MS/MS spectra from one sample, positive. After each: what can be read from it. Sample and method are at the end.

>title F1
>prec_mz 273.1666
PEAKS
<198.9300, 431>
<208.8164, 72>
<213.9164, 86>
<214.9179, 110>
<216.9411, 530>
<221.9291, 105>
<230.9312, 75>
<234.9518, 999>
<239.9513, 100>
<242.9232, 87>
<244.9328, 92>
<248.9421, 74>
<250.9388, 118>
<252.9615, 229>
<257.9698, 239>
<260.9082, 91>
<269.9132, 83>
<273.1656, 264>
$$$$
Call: Reads as inorganic or metal-containing ion. A better scan would help confirm this. It comes off at 217 s.

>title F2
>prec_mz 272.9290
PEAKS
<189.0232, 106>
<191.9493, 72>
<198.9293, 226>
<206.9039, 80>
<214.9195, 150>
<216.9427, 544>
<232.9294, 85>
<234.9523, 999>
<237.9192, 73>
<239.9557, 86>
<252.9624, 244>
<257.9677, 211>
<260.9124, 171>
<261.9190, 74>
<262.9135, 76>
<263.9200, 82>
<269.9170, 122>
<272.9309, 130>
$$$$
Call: Reads as inorganic or metal-containing ion. A better scan would help confirm this. It comes off at 251 s.

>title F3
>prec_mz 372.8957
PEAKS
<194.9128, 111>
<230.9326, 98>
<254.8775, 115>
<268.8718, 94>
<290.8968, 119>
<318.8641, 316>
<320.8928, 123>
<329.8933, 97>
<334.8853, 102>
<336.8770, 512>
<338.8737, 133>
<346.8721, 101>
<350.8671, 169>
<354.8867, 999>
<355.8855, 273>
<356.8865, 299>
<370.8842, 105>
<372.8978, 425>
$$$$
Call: Precursor loses H2O to 354.8867, 2 H2O to 336.8770, 3 H2O to 318.8641. Formula: undetermined. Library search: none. It comes off at 267 s.

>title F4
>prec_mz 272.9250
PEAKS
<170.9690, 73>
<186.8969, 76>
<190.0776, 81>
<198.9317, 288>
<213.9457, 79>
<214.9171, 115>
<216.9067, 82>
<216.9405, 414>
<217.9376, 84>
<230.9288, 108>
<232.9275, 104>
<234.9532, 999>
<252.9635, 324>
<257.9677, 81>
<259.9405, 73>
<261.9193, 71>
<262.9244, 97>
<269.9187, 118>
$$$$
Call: Reads as inorganic or metal-containing ion. It comes off at 267 s.

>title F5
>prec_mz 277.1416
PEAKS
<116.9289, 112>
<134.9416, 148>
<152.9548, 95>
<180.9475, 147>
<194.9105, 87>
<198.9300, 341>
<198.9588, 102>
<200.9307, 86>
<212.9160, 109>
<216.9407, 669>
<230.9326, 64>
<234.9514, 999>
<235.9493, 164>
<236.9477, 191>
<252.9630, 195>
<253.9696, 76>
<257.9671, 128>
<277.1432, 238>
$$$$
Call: Reads as inorganic or metal-containing ion. A better scan would help confirm this. It comes off at 291 s.

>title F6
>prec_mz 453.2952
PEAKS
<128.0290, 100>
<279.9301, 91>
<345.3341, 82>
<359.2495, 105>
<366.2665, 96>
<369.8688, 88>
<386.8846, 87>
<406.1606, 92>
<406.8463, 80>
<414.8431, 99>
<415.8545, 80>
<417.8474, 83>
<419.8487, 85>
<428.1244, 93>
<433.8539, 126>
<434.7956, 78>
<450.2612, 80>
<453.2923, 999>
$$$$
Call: Tentative composition C22H42N2NaO6+. This ion alone may not settle the call. It comes off at 412 s.

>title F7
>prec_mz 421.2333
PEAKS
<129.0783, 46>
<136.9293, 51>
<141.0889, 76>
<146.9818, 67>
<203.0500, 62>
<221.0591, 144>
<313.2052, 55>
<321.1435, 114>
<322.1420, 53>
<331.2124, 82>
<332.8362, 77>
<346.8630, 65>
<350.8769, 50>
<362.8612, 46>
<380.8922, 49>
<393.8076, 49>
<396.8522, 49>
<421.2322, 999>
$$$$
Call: Tentative composition C18H39NaO7P+. It comes off at 436 s.

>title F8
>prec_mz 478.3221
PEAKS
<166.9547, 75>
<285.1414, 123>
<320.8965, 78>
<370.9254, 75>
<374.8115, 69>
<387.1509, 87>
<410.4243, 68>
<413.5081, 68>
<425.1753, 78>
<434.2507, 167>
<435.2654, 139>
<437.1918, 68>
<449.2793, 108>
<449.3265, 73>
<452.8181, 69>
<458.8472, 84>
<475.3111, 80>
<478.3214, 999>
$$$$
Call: Tentative composition C33H40N3+. A better scan would help confirm this. It comes off at 485 s.

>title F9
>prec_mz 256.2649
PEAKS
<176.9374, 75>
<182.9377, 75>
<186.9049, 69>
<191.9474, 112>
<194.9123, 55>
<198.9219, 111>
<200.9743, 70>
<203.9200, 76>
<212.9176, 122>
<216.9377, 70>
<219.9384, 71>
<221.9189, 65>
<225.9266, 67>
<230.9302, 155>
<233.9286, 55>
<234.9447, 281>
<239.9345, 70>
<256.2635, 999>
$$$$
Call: Tentative composition C16H34NO+. This spectrum alone may not be enough to confirm it. It comes off at 538 s.

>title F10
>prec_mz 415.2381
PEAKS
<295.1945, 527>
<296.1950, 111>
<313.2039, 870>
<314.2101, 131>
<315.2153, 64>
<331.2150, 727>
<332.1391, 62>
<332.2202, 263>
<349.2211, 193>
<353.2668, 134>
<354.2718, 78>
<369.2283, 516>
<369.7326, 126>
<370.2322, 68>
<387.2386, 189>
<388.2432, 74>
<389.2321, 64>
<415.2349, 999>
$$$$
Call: Formula: undetermined. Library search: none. It comes off at 541 s.

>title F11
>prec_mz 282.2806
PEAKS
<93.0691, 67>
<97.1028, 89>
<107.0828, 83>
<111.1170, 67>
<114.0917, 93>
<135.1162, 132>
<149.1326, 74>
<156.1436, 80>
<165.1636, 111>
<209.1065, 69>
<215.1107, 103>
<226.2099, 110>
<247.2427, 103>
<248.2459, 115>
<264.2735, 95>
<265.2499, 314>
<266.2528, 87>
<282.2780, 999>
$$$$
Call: Composition C18H36NO+; not identified further. It comes off at 554 s.

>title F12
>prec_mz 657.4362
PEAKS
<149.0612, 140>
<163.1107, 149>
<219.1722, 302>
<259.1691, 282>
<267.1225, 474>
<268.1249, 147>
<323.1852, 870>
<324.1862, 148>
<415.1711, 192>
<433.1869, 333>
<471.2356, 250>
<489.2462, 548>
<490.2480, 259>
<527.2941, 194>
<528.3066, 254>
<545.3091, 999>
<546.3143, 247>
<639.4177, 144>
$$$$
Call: [M+H]+ of C39H60O8; best candidate, uncertain: CC(C)(C)c1cc(CCC(=O)OCC(CO)(CO)COC(=O)CCc2cc(C(C)(C)C)c(O)c(C(C)(C)C)c2)cc(C(C)(C)C)c1O. It comes off at 568 s.
Annotated peaks: 545.3091 C31H45O8+; 489.2462 C27H37O8+; 471.2356 C27H35O7+; 433.1869 C23H29O8+; 323.1852 C18H27O5+; 267.1225 C14H19O5+; 259.1691 C17H23O2+; 163.1107 C11H15O+; 149.0612 C9H9O2+
Candidates for C39H60O8 [M+H]+, with the chance of each: CC(C)(C)c1cc(CCC(=O)OCC(CO)(CO)COC(=O)CCc2cc(C(C)(C)C)c(O)c(C(C)(C)C)c2)cc(C(C)(C)C)c1O, p=58%; CC(C)(C)c1cc(CCC(=O)OCC(C)(COC(=O)CCc2cc(C(C)(C)C)c(O)c(C(C)(C)C)c2)C(O)O)cc(C(C)(C)C)c1O, p=4%; none of these, p=38%

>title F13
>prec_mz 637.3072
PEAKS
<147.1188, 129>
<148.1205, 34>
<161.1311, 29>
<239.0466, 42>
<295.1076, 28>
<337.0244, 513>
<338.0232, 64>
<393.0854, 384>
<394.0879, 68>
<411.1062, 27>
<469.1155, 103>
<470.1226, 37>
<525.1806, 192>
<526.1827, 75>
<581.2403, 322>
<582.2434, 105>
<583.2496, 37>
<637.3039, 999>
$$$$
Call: Tentative composition C33H51O8P2+. It comes off at 579 s.
Annotated peaks: 637.3039 precursor; 581.2403 C29H43O8P2+; 525.1806 C25H35O8P2+; 469.1155 C21H27O8P2+; 393.0854 C15H23O8P2+; 161.1311 C12H17+; 147.1188 C11H15+
Candidates for C33H50O8P2 [M+H]+, with the chance of each: CC(C)(C)c1ccc(OP2(=O)OCC3(CO2)COP(=O)(Oc2ccc(C(C)(C)C)cc2C(C)(C)C)OC3)c(C(C)(C)C)c1, p=47%; none of these, p=53%

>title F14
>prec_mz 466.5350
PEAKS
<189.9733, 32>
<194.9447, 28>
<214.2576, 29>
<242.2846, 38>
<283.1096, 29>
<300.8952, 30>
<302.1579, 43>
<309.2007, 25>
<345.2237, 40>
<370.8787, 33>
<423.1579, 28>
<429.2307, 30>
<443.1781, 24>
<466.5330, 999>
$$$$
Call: Tentative composition C32H68N+. A better scan would help confirm this. It comes off at 589 s.

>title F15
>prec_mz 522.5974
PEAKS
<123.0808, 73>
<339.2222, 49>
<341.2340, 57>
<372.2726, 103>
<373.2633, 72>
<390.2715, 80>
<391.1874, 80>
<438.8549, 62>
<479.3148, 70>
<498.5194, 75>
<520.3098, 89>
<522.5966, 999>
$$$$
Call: Tentative composition C36H76N+. It comes off at 596 s.

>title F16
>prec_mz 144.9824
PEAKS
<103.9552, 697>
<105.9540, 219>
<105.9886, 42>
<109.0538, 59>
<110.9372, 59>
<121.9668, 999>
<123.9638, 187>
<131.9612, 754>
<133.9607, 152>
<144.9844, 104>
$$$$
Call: Reads as inorganic or metal-containing ion. It comes off at 669 s.

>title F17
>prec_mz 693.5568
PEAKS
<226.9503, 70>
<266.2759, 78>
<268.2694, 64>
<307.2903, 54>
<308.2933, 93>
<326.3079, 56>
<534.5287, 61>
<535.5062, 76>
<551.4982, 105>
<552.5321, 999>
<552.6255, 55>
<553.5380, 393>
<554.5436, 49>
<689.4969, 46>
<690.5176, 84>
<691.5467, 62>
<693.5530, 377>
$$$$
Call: Likely the lipid PE-Cer 35:0;O3 (C37H77N2O7P, [M+H]+). It comes off at 681 s.
Annotated peaks: 693.5530 precursor; 552.5321 C35H70NO3+; 534.5287 C35H68NO2+; 326.3079 C20H40NO2+; 308.2933 C20H38NO+

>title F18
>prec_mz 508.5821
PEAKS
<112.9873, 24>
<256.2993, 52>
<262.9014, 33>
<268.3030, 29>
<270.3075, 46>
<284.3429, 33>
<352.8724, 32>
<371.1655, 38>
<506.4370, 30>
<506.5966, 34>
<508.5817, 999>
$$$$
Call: Tentative composition C35H74N+. It comes off at 682 s.

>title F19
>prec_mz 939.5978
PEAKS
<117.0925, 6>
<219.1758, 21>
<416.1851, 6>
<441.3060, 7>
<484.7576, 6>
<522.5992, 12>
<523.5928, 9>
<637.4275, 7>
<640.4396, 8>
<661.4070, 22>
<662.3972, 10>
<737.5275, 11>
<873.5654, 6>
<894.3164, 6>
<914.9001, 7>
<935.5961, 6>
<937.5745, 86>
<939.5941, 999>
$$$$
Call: Tentative composition C56H84NaO10+. A better scan would help confirm this. It comes off at 691 s.

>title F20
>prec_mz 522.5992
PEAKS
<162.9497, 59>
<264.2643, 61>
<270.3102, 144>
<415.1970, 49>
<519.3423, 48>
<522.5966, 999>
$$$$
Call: Tentative composition C36H76N+. A better scan would help confirm this. It comes off at 691 s.

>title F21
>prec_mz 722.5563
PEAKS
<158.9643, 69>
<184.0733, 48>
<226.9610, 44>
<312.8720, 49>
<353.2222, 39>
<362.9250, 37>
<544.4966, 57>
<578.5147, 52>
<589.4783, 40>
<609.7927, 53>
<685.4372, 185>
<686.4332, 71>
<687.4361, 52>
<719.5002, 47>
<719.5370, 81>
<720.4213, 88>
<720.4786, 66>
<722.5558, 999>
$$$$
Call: Composition C40H77NNaO8+; not identified further. This ion alone may not settle the call. It comes off at 724 s.

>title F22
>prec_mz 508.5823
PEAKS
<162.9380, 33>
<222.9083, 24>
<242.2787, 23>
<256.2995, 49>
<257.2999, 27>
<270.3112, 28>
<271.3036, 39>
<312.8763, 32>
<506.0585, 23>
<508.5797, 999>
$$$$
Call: Tentative composition C35H74N+. It comes off at 731 s.

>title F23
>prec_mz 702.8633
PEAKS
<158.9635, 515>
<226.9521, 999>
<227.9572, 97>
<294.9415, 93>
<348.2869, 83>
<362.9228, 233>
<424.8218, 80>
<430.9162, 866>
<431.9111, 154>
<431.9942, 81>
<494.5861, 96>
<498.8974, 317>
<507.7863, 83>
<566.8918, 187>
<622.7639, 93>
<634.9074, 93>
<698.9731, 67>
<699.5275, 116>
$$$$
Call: Reads as salt cluster ion (C10H6O16F6Na9+). It comes off at 758 s.

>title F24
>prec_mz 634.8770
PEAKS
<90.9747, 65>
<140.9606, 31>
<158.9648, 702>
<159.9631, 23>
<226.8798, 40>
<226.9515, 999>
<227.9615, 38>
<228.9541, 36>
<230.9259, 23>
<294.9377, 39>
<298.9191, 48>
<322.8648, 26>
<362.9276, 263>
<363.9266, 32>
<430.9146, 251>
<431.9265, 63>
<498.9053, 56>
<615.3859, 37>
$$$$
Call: Reads as inorganic or metal-containing ion. It comes off at 759 s.

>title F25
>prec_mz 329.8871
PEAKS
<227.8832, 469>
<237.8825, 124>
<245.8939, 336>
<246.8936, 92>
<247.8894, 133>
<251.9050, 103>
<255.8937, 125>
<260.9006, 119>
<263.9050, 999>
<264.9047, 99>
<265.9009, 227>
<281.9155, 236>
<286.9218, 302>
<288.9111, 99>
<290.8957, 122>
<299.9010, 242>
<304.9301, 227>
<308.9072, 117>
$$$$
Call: Reads as inorganic or metal-containing ion. It comes off at 786 s.

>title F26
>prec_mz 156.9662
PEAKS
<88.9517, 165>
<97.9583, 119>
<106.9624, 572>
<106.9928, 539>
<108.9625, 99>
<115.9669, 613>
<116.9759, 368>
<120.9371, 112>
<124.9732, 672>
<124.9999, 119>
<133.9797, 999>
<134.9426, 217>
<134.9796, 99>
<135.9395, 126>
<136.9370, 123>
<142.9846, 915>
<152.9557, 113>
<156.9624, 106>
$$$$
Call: Reads as inorganic or metal-containing ion. It comes off at 790 s.

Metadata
Acquired on: maXis
Preparation in this study: Tooth scrapings extracted with 2:1:1 methanol-acetonitrile-water, sonicated, dried, redissolved in 80% methanol; UPLC Kinetex C18, maXis Q-TOF, positive ESI, m/z 50-2000, data-dependent MS/MS.
Sample: method: C18 reversed-phase UPLC, maXis Q-TOF, positive ESI; time: month 3 (visit 3); clinical group: chronic periodontitis
Title: Periodontitis
Tags: periodontitis
MassIVE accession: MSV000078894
